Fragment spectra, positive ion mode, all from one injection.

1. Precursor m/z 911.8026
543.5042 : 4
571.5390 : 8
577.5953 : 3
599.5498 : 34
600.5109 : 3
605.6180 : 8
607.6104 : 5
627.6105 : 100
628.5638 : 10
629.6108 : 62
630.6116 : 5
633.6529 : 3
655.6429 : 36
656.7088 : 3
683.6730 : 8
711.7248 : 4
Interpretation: The ion is C57H108NaO6+. A better scan would help confirm this. Retention time: 29.6 min.

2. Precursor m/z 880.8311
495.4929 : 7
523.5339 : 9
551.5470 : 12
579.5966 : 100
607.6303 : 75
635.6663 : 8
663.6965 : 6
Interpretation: The ion is C55H110NO6+. Class: Glycerolipids. A better scan would help confirm this. Confidence 0.98. Retention time: 29.6 min.
Annotated peaks: 635.6663 C43H87O2+

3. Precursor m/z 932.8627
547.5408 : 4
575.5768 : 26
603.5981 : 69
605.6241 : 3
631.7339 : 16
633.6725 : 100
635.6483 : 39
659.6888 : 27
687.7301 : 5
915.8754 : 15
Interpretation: The ion is C59H114NO6+. A better scan would help confirm this. Retention time: 29.7 min.

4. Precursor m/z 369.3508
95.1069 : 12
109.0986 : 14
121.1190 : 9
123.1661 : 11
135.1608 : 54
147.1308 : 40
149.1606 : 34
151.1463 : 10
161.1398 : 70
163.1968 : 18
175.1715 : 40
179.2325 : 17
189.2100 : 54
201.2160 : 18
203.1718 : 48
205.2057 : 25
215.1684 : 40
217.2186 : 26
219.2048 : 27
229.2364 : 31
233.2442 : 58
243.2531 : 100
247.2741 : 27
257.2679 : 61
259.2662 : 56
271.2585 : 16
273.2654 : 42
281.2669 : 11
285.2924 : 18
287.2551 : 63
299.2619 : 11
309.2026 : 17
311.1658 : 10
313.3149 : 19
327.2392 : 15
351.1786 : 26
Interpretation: Tentative composition C27H45+. A better scan would help confirm this. Some main peaks are unassigned, so the spectrum may be mixed. Retention time: 29.7 min.

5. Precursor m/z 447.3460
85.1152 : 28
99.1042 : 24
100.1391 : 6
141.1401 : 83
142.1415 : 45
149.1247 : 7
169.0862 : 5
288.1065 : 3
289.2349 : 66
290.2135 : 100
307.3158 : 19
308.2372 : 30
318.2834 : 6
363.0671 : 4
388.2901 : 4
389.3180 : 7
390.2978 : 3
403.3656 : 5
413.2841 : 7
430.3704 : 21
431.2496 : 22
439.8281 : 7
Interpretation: Tentative composition C28H47O4+. A better scan would help confirm this. Some main peaks are unassigned, so the spectrum may be mixed. Retention time: 29.9 min.

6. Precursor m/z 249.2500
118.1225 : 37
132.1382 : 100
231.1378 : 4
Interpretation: Unknown. Retention time: 30.0 min.

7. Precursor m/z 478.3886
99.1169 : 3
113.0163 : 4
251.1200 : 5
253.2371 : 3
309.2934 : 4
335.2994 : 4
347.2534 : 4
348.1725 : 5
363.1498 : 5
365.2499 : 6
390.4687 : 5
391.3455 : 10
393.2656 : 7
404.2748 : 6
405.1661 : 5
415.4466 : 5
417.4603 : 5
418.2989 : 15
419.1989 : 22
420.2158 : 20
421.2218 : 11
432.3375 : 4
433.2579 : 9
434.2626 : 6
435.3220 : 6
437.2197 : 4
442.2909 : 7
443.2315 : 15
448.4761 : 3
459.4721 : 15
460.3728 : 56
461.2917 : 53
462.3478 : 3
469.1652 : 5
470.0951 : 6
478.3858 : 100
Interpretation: Tentative composition C29H52NO4+. Retention time: 30.1 min.

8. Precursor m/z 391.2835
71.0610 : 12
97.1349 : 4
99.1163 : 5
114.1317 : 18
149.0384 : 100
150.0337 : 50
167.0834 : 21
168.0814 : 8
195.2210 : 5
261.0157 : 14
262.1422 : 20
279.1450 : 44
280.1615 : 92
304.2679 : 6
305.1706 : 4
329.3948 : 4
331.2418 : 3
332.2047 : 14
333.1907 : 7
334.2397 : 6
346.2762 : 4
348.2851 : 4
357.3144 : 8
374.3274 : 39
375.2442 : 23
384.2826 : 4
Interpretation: Tentative composition C24H39O4+. A better scan would help confirm this. Some main peaks are unassigned, so the spectrum may be mixed. Retention time: 30.2 min.

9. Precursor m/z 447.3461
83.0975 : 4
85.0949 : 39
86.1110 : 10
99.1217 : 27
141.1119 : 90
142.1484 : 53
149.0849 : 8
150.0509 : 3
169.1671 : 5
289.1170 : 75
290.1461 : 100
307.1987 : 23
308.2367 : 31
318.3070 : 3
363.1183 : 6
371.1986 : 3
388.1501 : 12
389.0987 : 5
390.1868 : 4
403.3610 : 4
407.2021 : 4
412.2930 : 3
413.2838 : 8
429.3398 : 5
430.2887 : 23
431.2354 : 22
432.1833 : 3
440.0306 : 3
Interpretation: Tentative composition C28H47O4+. A better scan would help confirm this. Some main peaks are unassigned, so the spectrum may be mixed. Retention time: 30.2 min.

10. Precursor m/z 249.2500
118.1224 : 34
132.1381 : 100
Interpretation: Unassigned. Retention time: 30.3 min.

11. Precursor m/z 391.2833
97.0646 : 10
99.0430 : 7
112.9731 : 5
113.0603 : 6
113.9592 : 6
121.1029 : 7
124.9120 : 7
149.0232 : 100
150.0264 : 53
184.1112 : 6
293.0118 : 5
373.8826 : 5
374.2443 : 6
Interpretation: C24H39O4+; most likely C24H38O4 as [M+H]+. No structure assigned. Class: Benzene and substituted derivatives. Confidence 0.76. Retention time: 30.3 min.
Annotated peaks: 97.0646 C6H9O+; 99.0430 C5H7O2+; 113.0603 C6H9O2+; 149.0232 C8H5O3+
Chance of each structure for C24H38O4 [M+H]+: Diisooctyl phthalate, CC(C)CCCCCOC(=O)c1ccccc1C(=O)OCCCCCC(C)C (0.06); Dioctyl Phthalate, CCCCCCCCOC(=O)c1ccccc1C(=O)OCCCCCCCC (0.06); Di-n-2-propylpentylphthalate, CCCC(CCC)COC(=O)c1ccccc1C(=O)OCC(CCC)CCC (0.05); none of these (0.83)

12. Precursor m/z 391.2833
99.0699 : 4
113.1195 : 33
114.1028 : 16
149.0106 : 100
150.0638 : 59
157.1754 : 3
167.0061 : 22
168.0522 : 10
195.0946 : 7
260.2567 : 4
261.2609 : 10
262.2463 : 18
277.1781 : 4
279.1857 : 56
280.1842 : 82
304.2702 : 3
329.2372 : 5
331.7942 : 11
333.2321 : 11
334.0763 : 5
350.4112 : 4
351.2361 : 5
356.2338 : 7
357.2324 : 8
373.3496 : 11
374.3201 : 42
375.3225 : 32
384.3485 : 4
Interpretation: The ion is C24H39O4+. A better scan would help confirm this. Some main peaks are unassigned, so the spectrum may be mixed. Retention time: 30.3 min.

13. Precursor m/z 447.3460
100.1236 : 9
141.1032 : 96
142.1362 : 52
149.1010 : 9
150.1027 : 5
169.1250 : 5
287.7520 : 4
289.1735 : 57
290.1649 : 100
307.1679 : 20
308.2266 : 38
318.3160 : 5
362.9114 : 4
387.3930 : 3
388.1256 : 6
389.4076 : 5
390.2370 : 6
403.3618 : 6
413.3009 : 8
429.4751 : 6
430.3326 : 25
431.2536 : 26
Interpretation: Tentative composition C28H47O4+. Some main peaks are unassigned, so the spectrum may be mixed. Retention time: 30.4 min.

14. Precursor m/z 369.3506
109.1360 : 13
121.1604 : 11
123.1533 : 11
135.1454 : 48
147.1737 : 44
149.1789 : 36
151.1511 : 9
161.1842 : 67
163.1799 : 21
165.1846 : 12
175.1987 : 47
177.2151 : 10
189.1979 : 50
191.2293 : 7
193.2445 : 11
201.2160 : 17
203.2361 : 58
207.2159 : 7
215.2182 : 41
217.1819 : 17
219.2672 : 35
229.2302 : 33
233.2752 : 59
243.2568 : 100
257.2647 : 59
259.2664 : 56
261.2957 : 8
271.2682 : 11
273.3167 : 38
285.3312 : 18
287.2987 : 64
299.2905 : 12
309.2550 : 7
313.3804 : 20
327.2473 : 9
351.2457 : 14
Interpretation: The ion is C27H45+. A better scan would help confirm this. Some main peaks are unassigned, so the spectrum may be mixed. Retention time: 30.4 min.

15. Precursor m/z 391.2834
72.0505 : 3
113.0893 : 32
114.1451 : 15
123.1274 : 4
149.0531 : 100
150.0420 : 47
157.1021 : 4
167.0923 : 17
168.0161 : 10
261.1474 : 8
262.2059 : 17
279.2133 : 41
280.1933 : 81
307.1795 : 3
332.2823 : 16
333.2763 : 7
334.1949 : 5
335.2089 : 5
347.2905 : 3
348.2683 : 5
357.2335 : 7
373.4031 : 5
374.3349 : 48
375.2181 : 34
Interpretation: Tentative composition C24H39O4+. Some main peaks are unassigned, so the spectrum may be mixed. Retention time: 30.6 min.

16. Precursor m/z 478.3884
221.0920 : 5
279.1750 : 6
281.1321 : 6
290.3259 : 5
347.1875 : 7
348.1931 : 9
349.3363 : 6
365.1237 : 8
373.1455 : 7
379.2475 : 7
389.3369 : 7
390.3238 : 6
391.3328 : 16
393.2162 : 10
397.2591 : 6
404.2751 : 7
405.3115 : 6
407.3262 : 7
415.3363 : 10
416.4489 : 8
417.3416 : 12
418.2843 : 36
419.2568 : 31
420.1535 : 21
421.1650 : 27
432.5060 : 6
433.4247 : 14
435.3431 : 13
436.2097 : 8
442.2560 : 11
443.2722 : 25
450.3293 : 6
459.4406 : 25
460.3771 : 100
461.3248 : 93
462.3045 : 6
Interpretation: Tentative composition C29H52NO4+. Retention time: 30.7 min.

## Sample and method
Organism: Homo sapiens
Mass spectrometer: LTQ Velos ETD
Material: blood plasma
Method: LC-MS/MS lipidomics, positive mode
Project: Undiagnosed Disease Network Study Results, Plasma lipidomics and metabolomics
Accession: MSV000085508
